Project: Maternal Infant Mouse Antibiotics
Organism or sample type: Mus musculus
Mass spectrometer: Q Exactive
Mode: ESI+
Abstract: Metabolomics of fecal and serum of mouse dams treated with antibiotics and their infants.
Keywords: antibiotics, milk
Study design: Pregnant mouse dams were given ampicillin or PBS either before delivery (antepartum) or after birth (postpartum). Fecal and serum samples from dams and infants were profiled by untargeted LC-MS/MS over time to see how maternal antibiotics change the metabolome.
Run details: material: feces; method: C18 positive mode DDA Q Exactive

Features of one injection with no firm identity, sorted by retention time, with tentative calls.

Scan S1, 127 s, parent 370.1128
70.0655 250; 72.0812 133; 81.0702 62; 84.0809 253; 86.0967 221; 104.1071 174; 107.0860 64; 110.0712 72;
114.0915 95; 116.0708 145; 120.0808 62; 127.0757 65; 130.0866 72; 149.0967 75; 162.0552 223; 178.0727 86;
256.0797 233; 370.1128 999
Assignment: Best ion formula, uncertain: C15H17N5NaO5+. This ion alone may not settle the call.

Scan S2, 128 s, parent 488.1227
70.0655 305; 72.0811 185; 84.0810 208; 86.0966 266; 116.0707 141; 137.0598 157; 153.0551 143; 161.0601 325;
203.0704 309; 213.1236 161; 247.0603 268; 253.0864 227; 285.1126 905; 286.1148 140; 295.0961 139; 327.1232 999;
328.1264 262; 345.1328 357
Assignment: Small ions: 153.0551 C8H9O3+, 86.0966 C5H12N+, 84.0810 C5H10N+, 72.0811 C4H10N+, 70.0655 C4H8N+.

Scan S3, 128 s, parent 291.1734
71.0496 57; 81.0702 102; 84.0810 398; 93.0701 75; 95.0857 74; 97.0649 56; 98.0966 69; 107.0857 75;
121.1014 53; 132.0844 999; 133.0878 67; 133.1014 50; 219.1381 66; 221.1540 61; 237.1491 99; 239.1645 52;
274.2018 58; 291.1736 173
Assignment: C13H27N2O3S+; most likely C13H26N2O3S as [M+H]+. No structure assigned. A better scan would help confirm this.

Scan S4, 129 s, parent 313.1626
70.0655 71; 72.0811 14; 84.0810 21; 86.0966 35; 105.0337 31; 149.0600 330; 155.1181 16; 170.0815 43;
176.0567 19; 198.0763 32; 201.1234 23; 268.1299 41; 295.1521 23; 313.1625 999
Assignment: Small ions: 86.0966 C5H12N+, 84.0810 C5H10N+, 70.0655 C4H8N+.

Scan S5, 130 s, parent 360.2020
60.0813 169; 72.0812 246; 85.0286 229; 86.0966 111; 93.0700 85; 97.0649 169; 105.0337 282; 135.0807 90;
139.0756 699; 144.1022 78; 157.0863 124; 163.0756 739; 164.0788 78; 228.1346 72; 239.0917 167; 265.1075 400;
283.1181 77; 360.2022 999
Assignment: A weak lead: CAR 10:2;O3, C17H29NO7, [M+H]+. A better scan would help confirm this.

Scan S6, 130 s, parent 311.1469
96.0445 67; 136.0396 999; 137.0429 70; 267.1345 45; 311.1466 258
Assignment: The ion is C14H24NaO6+. This ion alone may not settle the call. Much of the strong signal is not assigned to this ion.

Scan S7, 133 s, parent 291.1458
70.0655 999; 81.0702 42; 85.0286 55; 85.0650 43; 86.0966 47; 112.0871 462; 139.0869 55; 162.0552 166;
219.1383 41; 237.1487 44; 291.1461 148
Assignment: Formula candidates: C14H19N4O3+ (93% of fragment height). The first would be C14H18N4O3 as [M+H]+. Assuming C14H19N4O3+: peaks explained: 112.0871 C5H10N3+, 70.0655 C4H8N+.

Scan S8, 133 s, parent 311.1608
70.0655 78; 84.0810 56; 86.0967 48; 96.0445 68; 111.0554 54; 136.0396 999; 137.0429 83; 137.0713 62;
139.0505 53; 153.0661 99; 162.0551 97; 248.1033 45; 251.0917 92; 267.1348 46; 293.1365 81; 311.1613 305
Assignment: Formula candidates: C15H23N2O5+ (76% of fragment height). The first would be C15H22N2O5 as [M+H]+. Assuming C15H23N2O5+: fragments: 153.0661 C7H9N2O2+, 136.0396 C7H6NO2+.

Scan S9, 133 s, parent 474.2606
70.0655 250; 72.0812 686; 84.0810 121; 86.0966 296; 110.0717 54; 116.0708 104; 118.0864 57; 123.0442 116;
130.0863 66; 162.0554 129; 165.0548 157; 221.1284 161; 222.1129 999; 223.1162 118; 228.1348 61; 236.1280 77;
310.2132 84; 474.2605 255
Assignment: Assigned ions: 222.1129 C12H16NO3+, 221.1284 C12H17N2O2+, 165.0548 C9H9O3+, 86.0966 C5H12N+, 72.0812 C4H10N+, 70.0655 C4H8N+. Tentatively NCCCCN(CCCNC(=O)CCc1ccc(O)c(O)c1)C(=O)CCc1ccc(O)c(O)c1 or a related isomer (C25H35N3O6, [M+H]+).
Possible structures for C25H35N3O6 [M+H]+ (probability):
0.31 NCCCCN(CCCNC(=O)CCc1ccc(O)c(O)c1)C(=O)CCc1ccc(O)c(O)c1
0.14 Di-dihydrocaffeoyl spermidine, O=C(CCc1ccc(O)c(O)c1)NCCCCNCCCNC(=O)CCc1ccc(O)c(O)c1
0.07 NCCCN(CCCCNC(=O)CCc1ccc(O)c(O)c1)C(=O)CCc1ccc(O)c(O)c1
0.06 NCCCNCCCCN(C(=O)CCc1ccc(O)c(O)c1)C(=O)CCc1ccc(O)c(O)c1
0.42 something else

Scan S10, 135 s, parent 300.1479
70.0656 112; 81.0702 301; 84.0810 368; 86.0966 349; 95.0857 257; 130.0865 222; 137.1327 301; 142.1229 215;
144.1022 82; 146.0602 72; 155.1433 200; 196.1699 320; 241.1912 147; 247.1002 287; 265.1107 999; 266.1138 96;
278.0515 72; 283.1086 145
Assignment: Losses from the precursor: H2O + NH3 to 265.1107. Best ion formula, uncertain: C11H26NO6S+. A better scan would help confirm this.

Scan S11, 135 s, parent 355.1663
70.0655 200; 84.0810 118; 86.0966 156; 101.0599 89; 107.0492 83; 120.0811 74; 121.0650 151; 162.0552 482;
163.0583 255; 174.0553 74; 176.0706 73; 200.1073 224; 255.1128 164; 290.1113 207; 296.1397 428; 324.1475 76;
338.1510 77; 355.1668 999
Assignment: Small ions: 121.0650 C8H9O+, 101.0599 C5H9O2+, 86.0966 C5H12N+, 84.0810 C5H10N+, 70.0655 C4H8N+.

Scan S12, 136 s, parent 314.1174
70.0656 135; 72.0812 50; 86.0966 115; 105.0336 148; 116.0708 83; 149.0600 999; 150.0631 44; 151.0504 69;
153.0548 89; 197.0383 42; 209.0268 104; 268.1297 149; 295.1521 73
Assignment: Formula candidates: C13H20N3O4S+ (86% of fragment height); C21H16NO2+ (63% of fragment height). The first would be C13H19N3O4S as [M+H]+. Assuming C13H20N3O4S+: assigned ions: 268.1297 C12H18N3O4+, 149.0600 C9H9O2+, 105.0336 C7H5O+, 70.0656 C4H8N+.

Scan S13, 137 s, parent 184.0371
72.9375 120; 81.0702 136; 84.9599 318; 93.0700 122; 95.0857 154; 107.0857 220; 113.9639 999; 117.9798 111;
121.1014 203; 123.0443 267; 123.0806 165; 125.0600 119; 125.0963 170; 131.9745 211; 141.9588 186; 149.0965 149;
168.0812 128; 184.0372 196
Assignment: Reads as inorganic or metal-containing ion. A better scan would help confirm this.

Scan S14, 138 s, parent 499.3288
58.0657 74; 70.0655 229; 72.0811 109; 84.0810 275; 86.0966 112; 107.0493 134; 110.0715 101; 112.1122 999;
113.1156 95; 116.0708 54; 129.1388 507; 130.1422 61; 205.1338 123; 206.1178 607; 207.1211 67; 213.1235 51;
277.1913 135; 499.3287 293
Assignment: Fragment formulas: 206.1178 C12H16NO2+, 112.1122 C7H14N+. Tentatively O=C(CCc1ccccc1O)NCCCNCCCCNCCCNC(=O)CCc1ccccc1O or a related isomer (C28H42N4O4, [M+H]+). Likely class: Phenols.
Possible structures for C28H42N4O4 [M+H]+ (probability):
0.17 O=C(CCc1ccccc1O)NCCCNCCCCNCCCNC(=O)CCc1ccccc1O
0.07 NCCCNCCCCN(CCCNC(=O)CCc1ccc(O)cc1)C(=O)CCc1ccc(O)cc1 (in silico)
0.04 O=C(CCc1ccc(O)cc1)NCCCNCCCCNCCCNC(=O)CCc1ccc(O)cc1
0.72 something else

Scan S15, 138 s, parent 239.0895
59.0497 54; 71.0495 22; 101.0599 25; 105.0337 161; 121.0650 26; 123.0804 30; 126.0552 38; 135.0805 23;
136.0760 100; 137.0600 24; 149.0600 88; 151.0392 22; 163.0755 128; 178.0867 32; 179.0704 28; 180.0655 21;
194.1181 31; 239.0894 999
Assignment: C10H16NaO5+; most likely C10H16O5 as [M+Na]+. No structure assigned. This ion alone may not settle the call.
